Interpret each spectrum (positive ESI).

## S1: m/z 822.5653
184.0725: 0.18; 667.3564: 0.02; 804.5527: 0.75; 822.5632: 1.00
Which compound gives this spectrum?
Mass differences fit H2O to 804.5527. Probably PC 38:6;O, C46H80NO9P, as [M+H]+. A better scan would help confirm this. Retention time: 4.4 min.

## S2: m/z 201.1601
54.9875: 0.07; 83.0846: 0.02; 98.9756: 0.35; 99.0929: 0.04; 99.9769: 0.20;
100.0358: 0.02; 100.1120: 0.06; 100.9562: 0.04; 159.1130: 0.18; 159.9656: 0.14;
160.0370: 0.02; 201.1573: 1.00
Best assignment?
Mass differences fit C3H6 to 159.1130. Low-mass fragments fit 159.1130 C7H15N2O2+, 100.1120 C6H14N+. No formula scored well. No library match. Retention time: 4.4 min.

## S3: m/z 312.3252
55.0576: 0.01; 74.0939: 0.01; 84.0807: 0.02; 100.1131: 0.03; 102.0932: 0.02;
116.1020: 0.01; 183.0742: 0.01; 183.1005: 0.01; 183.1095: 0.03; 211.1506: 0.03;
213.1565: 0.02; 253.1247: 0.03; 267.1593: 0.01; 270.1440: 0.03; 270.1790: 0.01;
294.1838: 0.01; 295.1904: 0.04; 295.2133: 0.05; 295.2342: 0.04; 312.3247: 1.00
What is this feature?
Best ion formula, uncertain: C20H42NO+. Possibly formed in the source. Retention time: 4.4 min.

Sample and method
Source: Homo sapiens
Method: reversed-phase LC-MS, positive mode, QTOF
Material: plasma
Clinical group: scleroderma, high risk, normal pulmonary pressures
Treatment: peak exercise
Dataset: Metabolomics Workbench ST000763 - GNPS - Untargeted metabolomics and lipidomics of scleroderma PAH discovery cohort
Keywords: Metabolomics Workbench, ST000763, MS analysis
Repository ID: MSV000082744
